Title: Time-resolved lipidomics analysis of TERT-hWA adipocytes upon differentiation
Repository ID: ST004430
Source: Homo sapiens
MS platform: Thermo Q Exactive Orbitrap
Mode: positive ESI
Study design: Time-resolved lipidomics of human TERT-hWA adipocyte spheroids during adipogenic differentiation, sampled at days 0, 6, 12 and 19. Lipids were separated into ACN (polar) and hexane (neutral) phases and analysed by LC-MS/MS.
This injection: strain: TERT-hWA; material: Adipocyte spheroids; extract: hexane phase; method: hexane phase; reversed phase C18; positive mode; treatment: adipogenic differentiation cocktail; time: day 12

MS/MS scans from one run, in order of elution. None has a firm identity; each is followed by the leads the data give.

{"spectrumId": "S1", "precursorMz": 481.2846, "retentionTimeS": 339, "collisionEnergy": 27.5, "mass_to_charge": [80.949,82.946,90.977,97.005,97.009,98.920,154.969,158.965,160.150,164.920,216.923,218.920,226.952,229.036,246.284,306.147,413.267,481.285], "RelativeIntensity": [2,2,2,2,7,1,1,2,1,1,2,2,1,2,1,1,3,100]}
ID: Tentative composition C28H43NaO3P+. Another ion of the same compound would help confirm this.

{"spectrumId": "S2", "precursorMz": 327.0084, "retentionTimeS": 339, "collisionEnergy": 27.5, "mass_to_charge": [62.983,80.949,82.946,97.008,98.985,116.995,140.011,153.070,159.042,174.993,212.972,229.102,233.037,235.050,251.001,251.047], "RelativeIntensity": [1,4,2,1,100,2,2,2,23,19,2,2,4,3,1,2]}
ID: Tentative composition C9H19Cl3O4P+.

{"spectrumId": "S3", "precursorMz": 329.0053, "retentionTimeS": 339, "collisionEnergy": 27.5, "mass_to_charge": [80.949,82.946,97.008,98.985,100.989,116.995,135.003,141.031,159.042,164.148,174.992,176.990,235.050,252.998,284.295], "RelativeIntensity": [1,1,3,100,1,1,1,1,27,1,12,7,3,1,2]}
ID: Tentative composition C9H19Cl3O4P+. The selected precursor is its M+2 isotope peak.

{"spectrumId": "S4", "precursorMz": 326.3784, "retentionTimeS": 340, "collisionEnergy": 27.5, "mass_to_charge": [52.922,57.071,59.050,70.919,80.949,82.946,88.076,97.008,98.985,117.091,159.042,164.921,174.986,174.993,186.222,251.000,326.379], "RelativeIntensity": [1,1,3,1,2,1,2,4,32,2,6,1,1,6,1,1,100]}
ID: Fragments with one fitting formula: 117.091 C6H13O2+, 88.076 C4H10NO+, 59.050 C3H7O+. No formula scored well. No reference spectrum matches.

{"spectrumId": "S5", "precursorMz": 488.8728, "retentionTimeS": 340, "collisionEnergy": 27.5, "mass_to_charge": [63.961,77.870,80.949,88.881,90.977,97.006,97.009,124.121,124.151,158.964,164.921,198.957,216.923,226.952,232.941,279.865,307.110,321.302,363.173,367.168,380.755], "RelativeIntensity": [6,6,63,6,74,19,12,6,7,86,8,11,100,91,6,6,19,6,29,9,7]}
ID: Likely inorganic or metal-containing ion. Estimated probability 0.80.

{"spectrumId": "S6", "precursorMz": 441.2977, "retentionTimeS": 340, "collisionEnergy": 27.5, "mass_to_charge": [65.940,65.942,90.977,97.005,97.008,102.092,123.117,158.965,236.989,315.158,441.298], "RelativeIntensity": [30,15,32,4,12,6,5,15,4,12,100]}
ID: The ion is C26H42NaO4+. This scan alone may not settle the call.

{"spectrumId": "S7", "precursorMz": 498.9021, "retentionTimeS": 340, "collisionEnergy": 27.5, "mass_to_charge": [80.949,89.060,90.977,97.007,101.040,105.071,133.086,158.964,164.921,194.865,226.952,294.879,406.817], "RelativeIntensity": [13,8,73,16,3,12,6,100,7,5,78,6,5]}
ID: Likely salt cluster ion: C7H3O10F6Na6+. Estimated probability 0.96.

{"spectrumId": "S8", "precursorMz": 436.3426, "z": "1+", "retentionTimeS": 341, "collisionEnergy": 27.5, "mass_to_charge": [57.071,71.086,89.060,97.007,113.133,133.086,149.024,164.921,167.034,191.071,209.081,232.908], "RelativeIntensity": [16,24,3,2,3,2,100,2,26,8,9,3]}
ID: Likely formula C26H42O4 ([M+NH4]+, ion C26H46NO4+). Class: Benzene and substituted derivatives. Estimated probability 0.91.
Annotated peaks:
- 57.071 C4H9+
- 71.086 C5H11+
- 149.024 C8H5O3+
- 167.034 C8H7O4+
- 191.071 C11H11O3+
- 209.081 C11H13O4+
Ranked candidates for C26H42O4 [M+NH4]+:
- Dinonyl phthalate, CCCCCCCCCOC(=O)c1ccccc1C(=O)OCCCCCCCCC, p=0.11
- Octyl decyl phthalate, CCCCCCCCCCOC(=O)c1ccccc1C(=O)OCCCCCCCC, p=0.05
- 1-O-heptyl 2-O-undecyl benzene-1,2-dicarboxylate, CCCCCCCCCCCOC(=O)c1ccccc1C(=O)OCCCCCCC, p=0.04
- bis(2-ethylheptyl) benzene-1,2-dicarboxylate, CCCCCC(CC)COC(=O)c1ccccc1C(=O)OCC(CC)CCCCC, p=0.03
- other, p=0.77

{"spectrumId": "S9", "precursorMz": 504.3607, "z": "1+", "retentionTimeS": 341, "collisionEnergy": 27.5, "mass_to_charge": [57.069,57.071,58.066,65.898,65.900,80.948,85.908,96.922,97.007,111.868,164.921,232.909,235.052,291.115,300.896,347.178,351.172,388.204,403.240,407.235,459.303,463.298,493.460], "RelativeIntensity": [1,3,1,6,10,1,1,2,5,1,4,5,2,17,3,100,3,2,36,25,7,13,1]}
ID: Candidate ion formulas, none certain: C30H51NO3P+ (score 0.27, explains 48%). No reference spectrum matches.

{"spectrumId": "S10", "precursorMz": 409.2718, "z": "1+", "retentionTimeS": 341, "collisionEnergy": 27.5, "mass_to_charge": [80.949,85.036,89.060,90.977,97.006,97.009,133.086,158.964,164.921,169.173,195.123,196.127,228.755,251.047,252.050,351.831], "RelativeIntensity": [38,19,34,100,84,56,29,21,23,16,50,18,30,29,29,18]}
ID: The ion is C22H42KO4+. Another ion of the same compound would help confirm this. Some main peaks are unassigned, so the spectrum may be mixed.

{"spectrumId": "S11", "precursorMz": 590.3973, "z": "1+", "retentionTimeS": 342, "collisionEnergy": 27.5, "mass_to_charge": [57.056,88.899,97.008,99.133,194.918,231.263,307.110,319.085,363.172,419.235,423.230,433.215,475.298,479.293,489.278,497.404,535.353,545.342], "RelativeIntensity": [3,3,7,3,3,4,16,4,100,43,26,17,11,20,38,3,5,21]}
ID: Precursor loses C2H7N to 545.342. Candidate ion formulas, none certain: C34H57NO5P+ (score 0.45, explains 80%). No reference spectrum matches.

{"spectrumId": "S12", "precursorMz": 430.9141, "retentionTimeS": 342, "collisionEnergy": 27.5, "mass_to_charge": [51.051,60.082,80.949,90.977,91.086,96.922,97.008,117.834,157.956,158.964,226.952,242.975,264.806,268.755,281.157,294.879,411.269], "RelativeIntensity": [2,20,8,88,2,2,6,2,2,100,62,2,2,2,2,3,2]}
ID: Likely salt cluster ion: C6H6O12Na7+. Estimated probability 0.84.

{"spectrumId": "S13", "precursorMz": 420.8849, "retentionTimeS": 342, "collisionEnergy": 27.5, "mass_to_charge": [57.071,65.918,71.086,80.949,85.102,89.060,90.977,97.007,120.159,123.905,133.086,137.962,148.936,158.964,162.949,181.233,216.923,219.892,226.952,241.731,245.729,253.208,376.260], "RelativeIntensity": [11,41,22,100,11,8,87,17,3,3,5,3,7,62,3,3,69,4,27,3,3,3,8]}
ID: Likely inorganic or metal-containing ion. Estimated probability 0.80.

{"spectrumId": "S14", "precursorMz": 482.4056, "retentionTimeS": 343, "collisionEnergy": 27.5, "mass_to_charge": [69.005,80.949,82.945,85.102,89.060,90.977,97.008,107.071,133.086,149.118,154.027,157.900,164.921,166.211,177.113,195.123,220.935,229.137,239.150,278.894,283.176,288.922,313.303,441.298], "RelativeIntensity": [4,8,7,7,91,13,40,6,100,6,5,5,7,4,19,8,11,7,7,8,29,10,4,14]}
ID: Likely formula C25H52O7 ([M+NH4]+, ion C25H56NO7+). Class: Organooxygen compounds. Estimated probability 0.87.
Annotated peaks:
- 85.102 C6H13+
- 107.071 C4H11O3+
- 149.118 C7H17O3+
- 195.123 C8H19O5+
- 239.150 C10H23O6+
- 283.176 C12H27O7+
Ranked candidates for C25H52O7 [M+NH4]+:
- CCCCCCCCCCCCCOCCOCCOCCOCCOCCOCCO, p=0.27
- CCCCCCCCCCCC(C)OCCOCCOCCOCCOCCOCCO (in silico), p=0.08
- other, p=0.65

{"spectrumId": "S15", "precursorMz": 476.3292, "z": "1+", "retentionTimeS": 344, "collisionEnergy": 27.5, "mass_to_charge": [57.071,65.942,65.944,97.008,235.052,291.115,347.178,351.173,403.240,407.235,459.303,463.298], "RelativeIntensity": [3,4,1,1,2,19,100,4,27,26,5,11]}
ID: [M+NH4]+ of C28H43O3P; best candidate, uncertain: bis(2,4-ditert-butylphenyl) hydrogen phosphite, CC(C)(C)c1ccc(OP(O)Oc2ccc(C(C)(C)C)cc2C(C)(C)C)c(C(C)(C)C)c1. Class: Benzene and substituted derivatives. Estimated probability 0.57.
Annotated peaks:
- 291.115 C16H20O3P+
- 347.178 C20H28O3P+
- 403.240 C24H36O3P+
- 459.303 C28H44O3P+
Ranked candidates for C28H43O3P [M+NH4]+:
- bis(2,4-ditert-butylphenyl) hydrogen phosphite, CC(C)(C)c1ccc(OP(O)Oc2ccc(C(C)(C)C)cc2C(C)(C)C)c(C(C)(C)C)c1, p=0.57
- other, p=0.43

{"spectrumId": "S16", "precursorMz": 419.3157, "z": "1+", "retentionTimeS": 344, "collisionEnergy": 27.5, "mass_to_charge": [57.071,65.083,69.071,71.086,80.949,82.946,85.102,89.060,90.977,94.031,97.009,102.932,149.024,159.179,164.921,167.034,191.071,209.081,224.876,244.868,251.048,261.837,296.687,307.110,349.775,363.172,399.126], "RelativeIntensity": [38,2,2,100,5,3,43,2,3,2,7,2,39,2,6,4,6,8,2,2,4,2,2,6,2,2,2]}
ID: Candidate ion formulas, none certain: C26H43O4+ (score 0.85, explains 55%). If right, neutral C26H42O4, [M+H]+. Under C26H43O4+: fragments: 209.081 C11H13O4+, 191.071 C11H11O3+, 149.024 C8H5O3+, 85.102 C6H13+, 71.086 C5H11+, 57.071 C4H9+. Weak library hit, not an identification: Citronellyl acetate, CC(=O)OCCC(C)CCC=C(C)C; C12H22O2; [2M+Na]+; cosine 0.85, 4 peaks.
